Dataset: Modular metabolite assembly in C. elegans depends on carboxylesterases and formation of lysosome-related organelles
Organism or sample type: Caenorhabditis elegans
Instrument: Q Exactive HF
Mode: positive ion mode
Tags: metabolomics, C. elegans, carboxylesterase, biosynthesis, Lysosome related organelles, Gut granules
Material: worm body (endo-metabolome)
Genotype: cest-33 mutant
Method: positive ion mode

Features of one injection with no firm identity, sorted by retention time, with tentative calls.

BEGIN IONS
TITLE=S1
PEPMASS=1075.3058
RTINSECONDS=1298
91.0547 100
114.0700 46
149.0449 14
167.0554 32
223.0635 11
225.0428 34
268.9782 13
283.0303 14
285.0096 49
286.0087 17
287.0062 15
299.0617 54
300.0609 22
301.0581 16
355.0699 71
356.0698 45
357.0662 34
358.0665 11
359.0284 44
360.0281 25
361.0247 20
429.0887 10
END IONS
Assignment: Reads as siloxane background ion. Confidence 0.95.

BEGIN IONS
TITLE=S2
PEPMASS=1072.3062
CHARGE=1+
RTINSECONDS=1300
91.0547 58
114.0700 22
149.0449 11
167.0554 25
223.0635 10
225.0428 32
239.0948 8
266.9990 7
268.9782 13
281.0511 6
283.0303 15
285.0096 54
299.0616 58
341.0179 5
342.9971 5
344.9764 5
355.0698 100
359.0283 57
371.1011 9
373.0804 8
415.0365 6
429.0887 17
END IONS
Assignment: Reads as siloxane background ion. Confidence 0.95.

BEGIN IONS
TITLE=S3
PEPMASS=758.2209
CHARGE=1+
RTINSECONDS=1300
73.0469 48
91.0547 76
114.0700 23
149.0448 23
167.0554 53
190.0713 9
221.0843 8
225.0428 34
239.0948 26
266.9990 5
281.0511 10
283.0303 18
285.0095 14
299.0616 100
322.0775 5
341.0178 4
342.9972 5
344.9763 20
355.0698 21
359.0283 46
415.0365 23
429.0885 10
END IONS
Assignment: Small ions: 167.0554 C6H7N4O2+, 149.0448 C6H5N4O+. No confident formula. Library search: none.

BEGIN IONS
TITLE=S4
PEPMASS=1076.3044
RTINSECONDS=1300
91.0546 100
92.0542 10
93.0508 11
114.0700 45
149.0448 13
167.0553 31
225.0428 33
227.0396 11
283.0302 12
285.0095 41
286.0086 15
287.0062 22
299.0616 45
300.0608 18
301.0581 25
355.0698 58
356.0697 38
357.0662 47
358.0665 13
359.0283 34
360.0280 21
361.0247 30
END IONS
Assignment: Small ions: 167.0553 C6H7N4O2+, 149.0448 C6H5N4O+. No confident formula. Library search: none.

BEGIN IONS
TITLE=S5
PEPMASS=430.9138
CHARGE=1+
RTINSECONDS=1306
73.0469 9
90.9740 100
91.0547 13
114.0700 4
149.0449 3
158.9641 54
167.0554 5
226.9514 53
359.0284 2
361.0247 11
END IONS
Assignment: Probably not a sample metabolite as such: salt cluster ion, C6H6O12Na7+. Confidence 0.84.

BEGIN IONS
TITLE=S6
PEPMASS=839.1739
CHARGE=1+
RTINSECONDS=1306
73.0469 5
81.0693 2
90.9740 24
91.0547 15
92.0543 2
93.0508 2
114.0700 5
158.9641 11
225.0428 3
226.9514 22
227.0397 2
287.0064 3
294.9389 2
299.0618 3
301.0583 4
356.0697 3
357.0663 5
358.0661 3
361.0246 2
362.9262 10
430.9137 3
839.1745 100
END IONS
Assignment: Small ions: 81.0693 C6H9+. No confident formula. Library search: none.

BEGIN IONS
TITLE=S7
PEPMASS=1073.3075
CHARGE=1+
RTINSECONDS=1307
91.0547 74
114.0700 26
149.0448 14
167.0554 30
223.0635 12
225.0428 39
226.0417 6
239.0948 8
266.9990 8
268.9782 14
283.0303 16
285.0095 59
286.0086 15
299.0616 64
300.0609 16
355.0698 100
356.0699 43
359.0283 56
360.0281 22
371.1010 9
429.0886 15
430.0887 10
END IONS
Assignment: Reads as siloxane background ion. Confidence 0.95.

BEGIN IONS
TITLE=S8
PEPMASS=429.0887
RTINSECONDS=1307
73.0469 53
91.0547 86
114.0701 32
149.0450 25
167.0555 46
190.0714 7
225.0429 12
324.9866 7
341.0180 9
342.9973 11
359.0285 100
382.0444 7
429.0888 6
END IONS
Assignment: Reads as siloxane background ion. Confidence 0.95.
